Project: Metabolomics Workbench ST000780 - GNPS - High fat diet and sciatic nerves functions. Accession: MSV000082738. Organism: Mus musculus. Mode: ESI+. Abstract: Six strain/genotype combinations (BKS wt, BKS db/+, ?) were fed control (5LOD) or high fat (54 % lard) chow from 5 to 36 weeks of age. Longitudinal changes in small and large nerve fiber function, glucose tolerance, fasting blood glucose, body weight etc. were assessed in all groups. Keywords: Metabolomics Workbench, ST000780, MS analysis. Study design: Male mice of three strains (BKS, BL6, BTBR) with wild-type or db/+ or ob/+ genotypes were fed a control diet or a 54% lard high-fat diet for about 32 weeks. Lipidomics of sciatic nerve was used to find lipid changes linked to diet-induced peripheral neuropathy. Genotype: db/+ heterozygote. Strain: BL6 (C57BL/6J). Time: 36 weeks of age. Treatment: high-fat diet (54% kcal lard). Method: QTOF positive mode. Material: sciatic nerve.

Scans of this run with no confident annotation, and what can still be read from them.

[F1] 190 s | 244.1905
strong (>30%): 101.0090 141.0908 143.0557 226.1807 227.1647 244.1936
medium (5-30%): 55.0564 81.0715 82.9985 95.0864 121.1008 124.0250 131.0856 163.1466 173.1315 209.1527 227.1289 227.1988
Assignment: Neutral losses: NH3 to 227.1647, H2O to 226.1807. Low-mass fragments fit 95.0864 C7H11+.

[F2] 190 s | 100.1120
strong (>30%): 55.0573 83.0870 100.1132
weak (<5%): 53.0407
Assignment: Ion formula C6H14N+; adduct and structure open.

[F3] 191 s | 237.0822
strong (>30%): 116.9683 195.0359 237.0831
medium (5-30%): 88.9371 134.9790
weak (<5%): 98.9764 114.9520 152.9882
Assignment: Reads as calcium adduct ion (CaC8H21O3S+).

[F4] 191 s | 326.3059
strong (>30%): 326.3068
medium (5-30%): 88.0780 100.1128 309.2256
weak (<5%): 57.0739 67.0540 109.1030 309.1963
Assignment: Ion formula C20H40NO2+; adduct and structure open.

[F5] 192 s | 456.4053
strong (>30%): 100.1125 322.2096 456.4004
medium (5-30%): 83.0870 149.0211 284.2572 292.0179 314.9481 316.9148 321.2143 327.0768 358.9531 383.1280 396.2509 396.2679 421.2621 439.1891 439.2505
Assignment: Best ion formula, uncertain: C27H54NO4+. A better scan would help confirm this.

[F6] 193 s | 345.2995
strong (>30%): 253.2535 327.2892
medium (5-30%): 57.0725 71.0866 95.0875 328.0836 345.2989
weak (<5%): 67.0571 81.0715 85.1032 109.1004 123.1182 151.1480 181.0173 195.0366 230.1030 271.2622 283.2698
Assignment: A weak lead: MG 17:0, C20H40O4, [M+H]+.
Annotated peaks: m/z 345.2989 precursor; m/z 327.2892 C20H39O3+; m/z 271.2622 C17H35O2+; m/z 253.2535 C17H33O+; m/z 71.0866 C5H11+

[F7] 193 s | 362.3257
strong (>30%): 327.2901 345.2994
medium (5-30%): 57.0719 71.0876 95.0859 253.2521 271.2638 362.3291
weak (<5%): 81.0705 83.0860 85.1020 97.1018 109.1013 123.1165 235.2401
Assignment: Probably MG 17:0, C20H40O4, as [M+NH4]+.
Annotated peaks: m/z 362.3291 precursor; m/z 345.2994 C20H41O4+; m/z 327.2901 C20H39O3+; m/z 271.2638 C17H35O2+; m/z 253.2521 C17H33O+; m/z 95.0859 C7H11+

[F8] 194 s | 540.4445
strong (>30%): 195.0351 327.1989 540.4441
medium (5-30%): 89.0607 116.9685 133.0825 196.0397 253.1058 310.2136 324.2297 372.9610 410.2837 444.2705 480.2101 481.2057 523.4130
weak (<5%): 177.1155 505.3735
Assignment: Best ion formula, uncertain: C28H62NO8+. A better scan would help confirm this.
